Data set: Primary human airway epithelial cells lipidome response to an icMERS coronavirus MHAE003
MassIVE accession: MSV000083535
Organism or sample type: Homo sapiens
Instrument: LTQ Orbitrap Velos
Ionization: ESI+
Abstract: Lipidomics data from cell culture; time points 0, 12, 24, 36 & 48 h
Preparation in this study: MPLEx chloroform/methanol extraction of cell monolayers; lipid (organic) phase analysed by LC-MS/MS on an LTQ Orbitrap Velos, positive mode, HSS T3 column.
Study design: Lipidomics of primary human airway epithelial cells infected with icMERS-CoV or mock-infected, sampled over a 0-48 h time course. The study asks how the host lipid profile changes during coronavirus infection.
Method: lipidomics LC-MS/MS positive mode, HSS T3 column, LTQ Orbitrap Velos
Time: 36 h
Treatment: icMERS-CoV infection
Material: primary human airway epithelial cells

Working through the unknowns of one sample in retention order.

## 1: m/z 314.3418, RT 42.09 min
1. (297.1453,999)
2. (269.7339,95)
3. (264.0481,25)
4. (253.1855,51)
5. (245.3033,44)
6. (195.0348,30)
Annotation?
Ion formula probably C20H44NO+. A better scan would help confirm this. Much of the strong signal is not assigned to this ion.

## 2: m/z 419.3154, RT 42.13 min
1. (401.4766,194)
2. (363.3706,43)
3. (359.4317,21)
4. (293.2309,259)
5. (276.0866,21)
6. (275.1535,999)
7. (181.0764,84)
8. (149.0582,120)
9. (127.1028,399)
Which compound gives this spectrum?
Ion formula probably C26H43O4+. A better scan would help confirm this. Much of the strong signal is not assigned to this ion.

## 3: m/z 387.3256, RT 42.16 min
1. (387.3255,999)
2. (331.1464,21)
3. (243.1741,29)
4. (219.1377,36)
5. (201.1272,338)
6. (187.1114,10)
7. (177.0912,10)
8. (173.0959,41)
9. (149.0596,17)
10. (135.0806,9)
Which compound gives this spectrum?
Ion formula probably C26H43O2+.

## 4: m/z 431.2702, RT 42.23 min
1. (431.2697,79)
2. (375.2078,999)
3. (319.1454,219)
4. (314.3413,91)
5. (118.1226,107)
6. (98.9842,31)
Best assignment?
Neutral losses: C4H8 to 375.2078. Low-mass fragments fit 118.1226 C6H16NO+. No confident formula. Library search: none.

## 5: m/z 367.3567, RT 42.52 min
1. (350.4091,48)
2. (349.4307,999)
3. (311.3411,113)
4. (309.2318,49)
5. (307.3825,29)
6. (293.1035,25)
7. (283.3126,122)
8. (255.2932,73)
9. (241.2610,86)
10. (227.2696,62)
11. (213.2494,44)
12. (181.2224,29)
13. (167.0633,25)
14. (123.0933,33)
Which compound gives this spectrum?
Ion formula probably C24H47O2+. Much of the strong signal is not assigned to this ion.

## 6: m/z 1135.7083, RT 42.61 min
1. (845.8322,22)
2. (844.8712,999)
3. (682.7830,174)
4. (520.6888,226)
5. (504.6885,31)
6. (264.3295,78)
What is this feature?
Ion formula probably C57H103N2O20+. A better scan would help confirm this. Much of the strong signal is not assigned to this ion.

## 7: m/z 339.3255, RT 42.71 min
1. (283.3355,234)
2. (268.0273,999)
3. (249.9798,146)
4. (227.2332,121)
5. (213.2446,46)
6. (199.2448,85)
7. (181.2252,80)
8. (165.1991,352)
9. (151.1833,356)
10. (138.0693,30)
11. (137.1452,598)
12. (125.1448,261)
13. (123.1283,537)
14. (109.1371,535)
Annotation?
Ion formula C22H43O2+; adduct and structure open. A better scan would help confirm this. Much of the strong signal is not assigned to this ion.

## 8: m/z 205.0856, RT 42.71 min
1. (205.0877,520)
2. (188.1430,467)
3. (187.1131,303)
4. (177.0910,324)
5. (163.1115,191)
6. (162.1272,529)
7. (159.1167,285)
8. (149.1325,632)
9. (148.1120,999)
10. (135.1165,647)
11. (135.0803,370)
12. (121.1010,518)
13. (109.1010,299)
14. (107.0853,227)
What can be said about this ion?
Neutral losses: CO to 177.0910. Ion formula C12H13O3+; adduct and structure open. A better scan would help confirm this.

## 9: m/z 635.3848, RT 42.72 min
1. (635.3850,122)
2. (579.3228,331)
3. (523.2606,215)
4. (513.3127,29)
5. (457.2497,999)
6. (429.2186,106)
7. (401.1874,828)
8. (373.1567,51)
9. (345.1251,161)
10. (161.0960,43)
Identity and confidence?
Neutral losses: C4H8 to 579.3228. Ranked ion formulas (unconfirmed): C39H56O5P+ 0.17. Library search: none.

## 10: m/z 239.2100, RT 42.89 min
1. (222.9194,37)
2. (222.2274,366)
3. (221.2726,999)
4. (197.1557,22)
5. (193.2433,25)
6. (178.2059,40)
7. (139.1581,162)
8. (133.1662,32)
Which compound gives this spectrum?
Ion formula C14H27N2O+; adduct and structure open. A better scan would help confirm this. Much of the strong signal is not assigned to this ion.

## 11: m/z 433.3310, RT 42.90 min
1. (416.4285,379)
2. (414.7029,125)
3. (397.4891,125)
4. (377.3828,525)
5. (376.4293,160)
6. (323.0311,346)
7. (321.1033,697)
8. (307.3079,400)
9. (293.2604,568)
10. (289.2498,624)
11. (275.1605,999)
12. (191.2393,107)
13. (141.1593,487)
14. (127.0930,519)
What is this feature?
Ion formula probably C27H45O4+. Much of the strong signal is not assigned to this ion.

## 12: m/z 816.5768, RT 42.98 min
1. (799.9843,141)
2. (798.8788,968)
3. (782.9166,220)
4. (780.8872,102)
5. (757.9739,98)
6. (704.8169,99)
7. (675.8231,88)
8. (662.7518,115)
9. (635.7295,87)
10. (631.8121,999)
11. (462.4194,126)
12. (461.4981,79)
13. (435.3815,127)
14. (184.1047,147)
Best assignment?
Ion formula probably C44H83NO10P+. A better scan would help confirm this. Much of the strong signal is not assigned to this ion.

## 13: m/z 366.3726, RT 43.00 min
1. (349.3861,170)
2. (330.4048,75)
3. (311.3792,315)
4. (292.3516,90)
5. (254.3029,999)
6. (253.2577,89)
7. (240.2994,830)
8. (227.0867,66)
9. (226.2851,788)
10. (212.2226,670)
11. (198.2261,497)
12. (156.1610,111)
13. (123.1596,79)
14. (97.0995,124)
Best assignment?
Ion formula probably C24H48NO+. A better scan would help confirm this. Much of the strong signal is not assigned to this ion.

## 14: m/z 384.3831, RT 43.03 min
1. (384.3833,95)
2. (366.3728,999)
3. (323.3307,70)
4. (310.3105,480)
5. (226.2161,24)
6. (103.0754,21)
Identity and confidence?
Neutral losses: H2O to 366.3728. Tentatively the lipid NAE 22:0 (C24H49NO2, [M+H]+).

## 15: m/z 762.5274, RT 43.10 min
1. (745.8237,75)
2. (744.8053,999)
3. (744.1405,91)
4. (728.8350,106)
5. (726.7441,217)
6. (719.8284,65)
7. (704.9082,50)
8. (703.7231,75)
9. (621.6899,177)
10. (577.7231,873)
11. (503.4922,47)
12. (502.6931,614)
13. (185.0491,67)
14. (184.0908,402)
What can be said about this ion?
Ion formula probably C40H77NO10P+. Much of the strong signal is not assigned to this ion.
